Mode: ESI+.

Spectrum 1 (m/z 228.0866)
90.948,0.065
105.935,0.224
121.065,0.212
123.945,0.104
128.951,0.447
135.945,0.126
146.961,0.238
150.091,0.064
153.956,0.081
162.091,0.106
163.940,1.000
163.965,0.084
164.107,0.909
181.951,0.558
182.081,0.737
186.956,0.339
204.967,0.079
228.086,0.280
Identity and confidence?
Precursor loses CH2O2 to 182.081. Formula: undetermined. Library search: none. Eluted at 211 s.

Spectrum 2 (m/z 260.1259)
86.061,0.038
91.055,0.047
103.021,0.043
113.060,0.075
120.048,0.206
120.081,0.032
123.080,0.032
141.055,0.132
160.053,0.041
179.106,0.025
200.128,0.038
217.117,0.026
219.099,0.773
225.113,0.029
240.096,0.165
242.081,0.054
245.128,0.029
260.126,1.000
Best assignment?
Ion formula probably C13H19NNaO3+. (p = 0.58). Eluted at 217 s.
Peak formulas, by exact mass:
- 260.126 = precursor
- 219.099 = C11H16NaO3+ (C2H3N lost)
- 200.128 = C10H18NO3+ (C3HNa lost)
- 141.055 = C7H9O3+ (C6H10NNa lost)
- 123.080 = C8H11O+ (C5H8NNaO2 lost)
- 120.081 = C8H10N+ (C5H9NaO3 lost)
- 113.060 = C6H9O2+ (C7H10NNaO lost)
- 91.055 = C7H7+ (C6H12NNaO3 lost)
- 86.061 = C4H8NO+ (C9H11NaO2 lost)

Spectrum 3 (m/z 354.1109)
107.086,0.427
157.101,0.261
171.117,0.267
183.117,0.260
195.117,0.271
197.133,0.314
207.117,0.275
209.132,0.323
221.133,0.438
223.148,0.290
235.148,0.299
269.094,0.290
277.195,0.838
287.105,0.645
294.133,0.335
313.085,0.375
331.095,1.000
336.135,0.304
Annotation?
Low-mass fragments fit 171.117 C13H15+, 157.101 C12H13+, 107.086 C8H11+. Formula: undetermined. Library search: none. Eluted at 232 s.

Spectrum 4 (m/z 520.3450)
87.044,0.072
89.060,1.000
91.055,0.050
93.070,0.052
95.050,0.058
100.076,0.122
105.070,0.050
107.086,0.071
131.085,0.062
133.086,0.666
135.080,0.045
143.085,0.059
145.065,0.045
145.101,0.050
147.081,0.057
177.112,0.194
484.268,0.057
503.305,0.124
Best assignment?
Low-mass fragments fit 143.085 C11H11+, 131.085 C10H11+, 107.086 C8H11+, 105.070 C8H9+, 100.076 C5H10NO+, 95.050 C6H7O+, 93.070 C7H9+, 91.055 C7H7+, 89.060 C4H9O2+, 87.044 C4H7O2+. Formula: undetermined. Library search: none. Eluted at 215 s.

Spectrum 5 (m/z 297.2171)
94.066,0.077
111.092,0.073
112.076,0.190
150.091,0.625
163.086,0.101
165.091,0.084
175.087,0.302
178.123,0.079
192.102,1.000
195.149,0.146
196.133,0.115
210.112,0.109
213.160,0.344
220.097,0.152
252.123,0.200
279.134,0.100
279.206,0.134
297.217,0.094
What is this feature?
Ion formula probably C16H29N2O3+. This scan alone may not settle the call. (p = 0.89). Eluted at 222 s.
Peak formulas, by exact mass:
- 297.217 = precursor
- 279.206 = C16H27N2O2+ (H2O lost)
- 213.160 = C11H21N2O2+ (C5H8O lost)
- 210.112 = C11H16NO3+ (C5H13N lost)
- 196.133 = C11H18NO2+ (C5H11NO lost)
- 195.149 = C11H19N2O+ (C5H10O2 lost)
- 178.123 = C11H16NO+ (C5H13NO2 lost)
- 165.091 = C10H13O2+ (C6H16N2O lost)
- 163.086 = C9H11N2O+ (C7H18O2 lost)
- 150.091 = C9H12NO+ (C7H17NO2 lost)
- 112.076 = C6H10NO+ (C10H19NO2 lost)
- 111.092 = C6H11N2+ (C10H18O3 lost)
- 94.066 = C6H8N+

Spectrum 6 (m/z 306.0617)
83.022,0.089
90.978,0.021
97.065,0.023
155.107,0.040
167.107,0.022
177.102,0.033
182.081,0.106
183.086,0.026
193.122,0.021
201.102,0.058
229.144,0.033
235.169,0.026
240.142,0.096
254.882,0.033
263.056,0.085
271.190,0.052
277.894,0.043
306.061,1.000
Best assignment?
Precursor loses HNCO to 263.056. Low-mass fragments fit 97.065 C6H9O+. Formula: undetermined. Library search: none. Eluted at 214 s.

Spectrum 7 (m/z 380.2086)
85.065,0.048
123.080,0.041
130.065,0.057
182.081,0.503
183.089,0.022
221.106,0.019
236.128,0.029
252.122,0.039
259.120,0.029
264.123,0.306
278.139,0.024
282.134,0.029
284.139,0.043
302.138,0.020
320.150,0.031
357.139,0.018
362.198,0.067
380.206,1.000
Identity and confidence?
Ion formula probably C20H30NO6+. (p = 0.58). Eluted at 212 s.
Peak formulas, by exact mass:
- 380.206 = precursor
- 362.198 = C20H28NO5+ (H2O lost)
- 320.150 = C17H22NO5+ (C3H8O lost)
- 282.134 = C14H20NO5+ (C6H10O lost)
- 278.139 = C15H20NO4+ (C5H10O2 lost)
- 264.123 = C14H18NO4+ (C6H12O2 lost)
- 252.122 = C13H18NO4+ (C7H12O2 lost)
- 236.128 = C13H18NO3+ (C7H12O3 lost)
- 182.081 = C9H12NO3+ (C11H18O3 lost)
- 130.065 = C9H8N+
- 123.080 = C8H11O+
- 85.065 = C5H9O+

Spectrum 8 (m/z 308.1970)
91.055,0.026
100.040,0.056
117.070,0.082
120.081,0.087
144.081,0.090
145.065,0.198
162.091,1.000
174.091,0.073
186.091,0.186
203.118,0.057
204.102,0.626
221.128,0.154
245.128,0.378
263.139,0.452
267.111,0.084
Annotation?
Ion formula probably C16H26N3O3+. This ion alone may not settle the call. (p = 0.67). Eluted at 220 s.
Peak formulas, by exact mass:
- 263.139 = C14H19N2O3+ (C2H7N lost)
- 245.128 = C14H17N2O2+ (C2H9NO lost)
- 221.128 = C12H17N2O2+ (C4H9NO lost)
- 204.102 = C12H14NO2+ (C4H12N2O lost)
- 203.118 = C12H15N2O+ (C4H11NO2 lost)
- 174.091 = C11H12NO+ (C5H14N2O2 lost)
- 162.091 = C10H12NO+ (C6H14N2O2 lost)
- 145.065 = C10H9O+ (C6H17N3O2 lost)
- 144.081 = C10H10N+ (C6H16N2O3 lost)
- 120.081 = C8H10N+ (C8H16N2O3 lost)
- 117.070 = C9H9+ (C7H17N3O3 lost)
- 100.040 = C4H6NO2+

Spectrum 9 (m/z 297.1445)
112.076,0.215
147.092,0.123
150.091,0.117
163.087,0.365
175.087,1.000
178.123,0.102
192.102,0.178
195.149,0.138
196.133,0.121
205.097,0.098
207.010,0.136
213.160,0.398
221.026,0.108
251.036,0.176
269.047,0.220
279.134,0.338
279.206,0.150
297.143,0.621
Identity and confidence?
Ion formula probably C14H21N2O5+. (p = 0.60). Eluted at 220 s.
Peak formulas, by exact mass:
- 297.143 = precursor
- 279.134 = C14H19N2O4+ (H2O lost)
- 213.160 = C11H21N2O2+ (C3O3 lost)
- 205.097 = C11H13N2O2+ (C3H8O3 lost)
- 196.133 = C11H18NO2+ (C3H3NO3 lost)
- 195.149 = C11H19N2O+ (C3H2O4 lost)
- 192.102 = C11H14NO2+ (C3H7NO3 lost)
- 178.123 = C11H16NO+ (C3H5NO4 lost)
- 175.087 = C10H11N2O+ (C4H10O4 lost)
- 163.087 = C9H11N2O+ (C5H10O4 lost)
- 150.091 = C9H12NO+ (C5H9NO4 lost)
- 147.092 = C9H11N2+ (C5H10O5 lost)
- 112.076 = C6H10NO+ (C8H11NO4 lost)

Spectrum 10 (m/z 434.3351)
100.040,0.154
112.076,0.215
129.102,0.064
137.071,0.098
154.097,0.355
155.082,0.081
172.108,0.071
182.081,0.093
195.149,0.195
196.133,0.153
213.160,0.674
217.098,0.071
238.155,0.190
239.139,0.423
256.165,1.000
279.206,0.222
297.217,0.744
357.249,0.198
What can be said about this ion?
Low-mass fragments fit 172.108 C7H14N3O2+, 154.097 C7H12N3O+, 100.040 C4H6NO2+. Formula: undetermined. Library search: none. Eluted at 228 s.

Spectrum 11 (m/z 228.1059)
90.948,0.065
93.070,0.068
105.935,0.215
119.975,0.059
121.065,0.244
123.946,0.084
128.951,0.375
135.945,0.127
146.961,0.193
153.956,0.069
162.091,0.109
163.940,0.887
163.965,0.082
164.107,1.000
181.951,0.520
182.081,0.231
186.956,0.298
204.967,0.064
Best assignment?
Ion formula probably C11H18NO2S+. Some main peaks are unassigned, so the spectrum may be mixed. Eluted at 213 s.

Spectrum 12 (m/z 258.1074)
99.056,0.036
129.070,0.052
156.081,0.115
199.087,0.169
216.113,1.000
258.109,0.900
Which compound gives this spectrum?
Low-mass fragments fit 156.081 C11H10N+, 129.070 C10H9+. Formula: undetermined. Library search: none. Eluted at 226 s.

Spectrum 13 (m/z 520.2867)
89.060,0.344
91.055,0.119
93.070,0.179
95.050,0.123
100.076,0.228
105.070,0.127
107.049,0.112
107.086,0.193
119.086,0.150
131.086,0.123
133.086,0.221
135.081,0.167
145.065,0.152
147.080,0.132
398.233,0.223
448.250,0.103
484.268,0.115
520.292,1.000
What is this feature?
Precursor loses 2 H2O to 484.268. Low-mass fragments fit 131.086 C10H11+, 119.086 C9H11+, 107.086 C8H11+, 105.070 C8H9+, 100.076 C5H10NO+, 95.050 C6H7O+, 93.070 C7H9+, 91.055 C7H7+, 89.060 C4H9O2+. Tentative formulas, best first: C23H42N3O10+ (score 0.37, explains 96%). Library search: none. Eluted at 218 s.

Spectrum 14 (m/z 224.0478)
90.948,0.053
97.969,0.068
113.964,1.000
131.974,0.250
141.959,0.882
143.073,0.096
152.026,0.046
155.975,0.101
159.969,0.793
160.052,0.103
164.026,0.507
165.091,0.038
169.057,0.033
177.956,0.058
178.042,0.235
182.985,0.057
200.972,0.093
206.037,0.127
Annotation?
Reads as iron adduct ion (FeC8H17O2Na+). (p = 0.92). Eluted at 215 s.

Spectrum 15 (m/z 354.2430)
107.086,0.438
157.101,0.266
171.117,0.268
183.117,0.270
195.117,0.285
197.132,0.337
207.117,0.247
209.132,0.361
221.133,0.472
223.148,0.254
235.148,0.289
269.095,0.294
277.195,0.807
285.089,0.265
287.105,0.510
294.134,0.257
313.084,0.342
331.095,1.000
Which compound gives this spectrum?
C23H32NO2+; most likely C23H31NO2 as [M+H]+. No structure assigned. (p = 0.83). Eluted at 231 s.
Peak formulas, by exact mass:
- 277.195 = C21H25+ (C2H7NO2 lost)
- 235.148 = C18H19+ (C5H13NO2 lost)
- 223.148 = C17H19+ (C6H13NO2 lost)
- 221.133 = C17H17+ (C6H15NO2 lost)
- 209.132 = C16H17+ (C7H15NO2 lost)
- 207.117 = C16H15+ (C7H17NO2 lost)
- 197.132 = C15H17+ (C8H15NO2 lost)
- 195.117 = C15H15+ (C8H17NO2 lost)
- 183.117 = C14H15+ (C9H17NO2 lost)
- 171.117 = C13H15+ (C10H17NO2 lost)
- 157.101 = C12H13+ (C11H19NO2 lost)
- 107.086 = C8H11+

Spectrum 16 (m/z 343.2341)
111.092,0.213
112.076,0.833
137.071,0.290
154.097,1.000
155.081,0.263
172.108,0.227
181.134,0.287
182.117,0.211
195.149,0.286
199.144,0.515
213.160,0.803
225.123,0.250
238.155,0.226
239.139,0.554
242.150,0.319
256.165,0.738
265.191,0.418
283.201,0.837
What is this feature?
C16H31N4O4+; most likely C16H30N4O4 as [M+H]+. No structure assigned. (p = 0.80). Eluted at 223 s.
Peak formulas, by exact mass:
- 283.201 = C15H27N2O3+ (CH4N2O lost)
- 265.191 = C15H25N2O2+ (CH6N2O2 lost)
- 256.165 = C12H22N3O3+ (C4H9NO lost)
- 242.150 = C11H20N3O3+ (C5H11NO lost)
- 239.139 = C12H19N2O3+ (C4H12N2O lost)
- 238.155 = C12H20N3O2+ (C4H11NO2 lost)
- 225.123 = C11H17N2O3+ (C5H14N2O lost)
- 213.160 = C11H21N2O2+ (C5H10N2O2 lost)
- 199.144 = C10H19N2O2+ (C6H12N2O2 lost)
- 195.149 = C11H19N2O+ (C5H12N2O3 lost)
- 182.117 = C10H16NO2+ (C6H15N3O2 lost)
- 181.134 = C10H17N2O+ (C6H14N2O3 lost)
- 172.108 = C7H14N3O2+ (C9H17NO2 lost)
- 155.081 = C7H11N2O2+ (C9H20N2O2 lost)
- 154.097 = C7H12N3O+ (C9H19NO3 lost)
- 137.071 = C7H9N2O+
- 112.076 = C6H10NO+
- 111.092 = C6H11N2+

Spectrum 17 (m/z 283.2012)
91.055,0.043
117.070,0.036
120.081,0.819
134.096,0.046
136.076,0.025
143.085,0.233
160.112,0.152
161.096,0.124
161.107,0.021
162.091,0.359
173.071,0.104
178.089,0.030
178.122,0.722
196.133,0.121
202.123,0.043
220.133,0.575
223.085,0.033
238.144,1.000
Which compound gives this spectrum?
Ion formula probably C15H27N2O3+. (p = 0.58). Eluted at 210 s.
Peak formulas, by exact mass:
- 238.144 = C13H20NO3+ (C2H7N lost)
- 220.133 = C13H18NO2+ (C2H9NO lost)
- 202.123 = C13H16NO+ (C2H11NO2 lost)
- 196.133 = C11H18NO2+ (C4H9NO lost)
- 178.122 = C11H16NO+ (C4H11NO2 lost)
- 143.085 = C11H11+ (C4H16N2O3 lost)
- 134.096 = C9H12N+ (C6H15NO3 lost)
- 120.081 = C8H10N+ (C7H17NO3 lost)
- 91.055 = C7H7+ (C8H20N2O3 lost)

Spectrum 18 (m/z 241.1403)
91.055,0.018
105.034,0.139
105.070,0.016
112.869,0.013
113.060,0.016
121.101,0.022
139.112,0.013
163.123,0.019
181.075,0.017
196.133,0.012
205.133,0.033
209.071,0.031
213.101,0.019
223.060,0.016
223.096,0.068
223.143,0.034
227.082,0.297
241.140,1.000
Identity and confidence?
Ion formula probably C11H22NaO4+. This ion alone may not settle the call. Eluted at 217 s.

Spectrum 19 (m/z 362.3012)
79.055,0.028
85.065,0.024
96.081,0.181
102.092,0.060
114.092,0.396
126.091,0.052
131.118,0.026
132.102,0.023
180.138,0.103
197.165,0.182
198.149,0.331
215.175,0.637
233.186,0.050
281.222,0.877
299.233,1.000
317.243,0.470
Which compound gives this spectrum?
Precursor loses C2H7N to 317.243. Low-mass fragments fit 102.092 C5H12NO+, 96.081 C6H10N+. Tentative formulas, best first: C18H40N3O4+ (score 0.25, explains 98%). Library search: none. Eluted at 222 s.

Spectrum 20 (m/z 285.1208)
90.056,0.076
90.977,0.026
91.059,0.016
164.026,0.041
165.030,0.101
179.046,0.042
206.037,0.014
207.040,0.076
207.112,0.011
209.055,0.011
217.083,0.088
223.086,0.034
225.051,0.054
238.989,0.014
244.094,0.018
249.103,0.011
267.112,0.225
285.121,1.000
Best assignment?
Ion formula probably C14H18N2NaO3+. (p = 0.60). Eluted at 216 s.
Peak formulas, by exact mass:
- 285.121 = precursor
- 267.112 = C14H16N2NaO2+ (H2O lost)
- 244.094 = C12H15NNaO3+ (C2H3N lost)
- 217.083 = C11H14NaO3+ (C3H4N2 lost)
- 207.112 = C11H15N2O2+ (C3H3NaO lost)
- 179.046 = C8H7N2O3+ (C6H11Na lost)
- 165.030 = C7H5N2O3+ (C7H13Na lost)
- 90.056 = C3H8NO2+ (C11H10NNaO lost)

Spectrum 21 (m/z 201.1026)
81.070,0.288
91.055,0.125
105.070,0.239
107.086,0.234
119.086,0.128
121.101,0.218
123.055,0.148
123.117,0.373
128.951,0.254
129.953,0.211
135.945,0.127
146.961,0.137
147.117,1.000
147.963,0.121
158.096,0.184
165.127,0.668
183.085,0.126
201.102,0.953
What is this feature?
The ion is C12H13N2O+. This scan alone may not settle the call. Some main peaks are unassigned, so the spectrum may be mixed. Eluted at 212 s.

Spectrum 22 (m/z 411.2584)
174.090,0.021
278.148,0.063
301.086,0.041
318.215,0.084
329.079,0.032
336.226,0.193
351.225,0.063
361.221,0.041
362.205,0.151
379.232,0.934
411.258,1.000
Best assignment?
Precursor loses CH4O to 379.232, C2H5NO2 to 336.226. Formula: undetermined. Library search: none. Eluted at 221 s.

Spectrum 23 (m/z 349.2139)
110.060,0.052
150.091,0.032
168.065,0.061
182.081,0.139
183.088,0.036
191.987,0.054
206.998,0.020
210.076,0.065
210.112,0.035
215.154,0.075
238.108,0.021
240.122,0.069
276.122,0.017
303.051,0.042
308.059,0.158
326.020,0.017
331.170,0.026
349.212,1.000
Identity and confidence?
Formula: undetermined. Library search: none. Eluted at 212 s.

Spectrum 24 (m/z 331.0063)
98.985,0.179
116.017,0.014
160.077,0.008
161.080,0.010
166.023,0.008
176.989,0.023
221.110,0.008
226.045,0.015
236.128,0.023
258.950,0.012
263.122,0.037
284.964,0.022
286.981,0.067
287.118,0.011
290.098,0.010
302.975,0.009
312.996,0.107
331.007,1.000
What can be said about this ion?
Precursor loses H2O to 312.996, C2H6O to 284.964. Formula: undetermined. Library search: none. Eluted at 216 s.

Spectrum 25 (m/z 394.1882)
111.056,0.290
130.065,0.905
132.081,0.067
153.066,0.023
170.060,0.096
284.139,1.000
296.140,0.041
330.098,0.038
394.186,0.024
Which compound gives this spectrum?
Low-mass fragments fit 132.081 C9H10N+, 130.065 C9H8N+, 111.056 C5H7N2O+. Tentative formulas, best first: C21H24N5O3+ (score 0.34, explains 95%). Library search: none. Eluted at 230 s.

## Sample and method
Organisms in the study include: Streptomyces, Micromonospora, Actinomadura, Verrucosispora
Mass spectrometer: Q Exactive
Preparation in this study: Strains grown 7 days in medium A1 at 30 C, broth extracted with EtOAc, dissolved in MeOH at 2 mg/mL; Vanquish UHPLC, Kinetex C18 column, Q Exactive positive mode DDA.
Strain: PTE-034
Time: 7 days
Medium: medium A1
Method: Q Exactive, C18, positive mode
Extract: ethyl acetate
Material: bacterial culture crude extract
Dataset: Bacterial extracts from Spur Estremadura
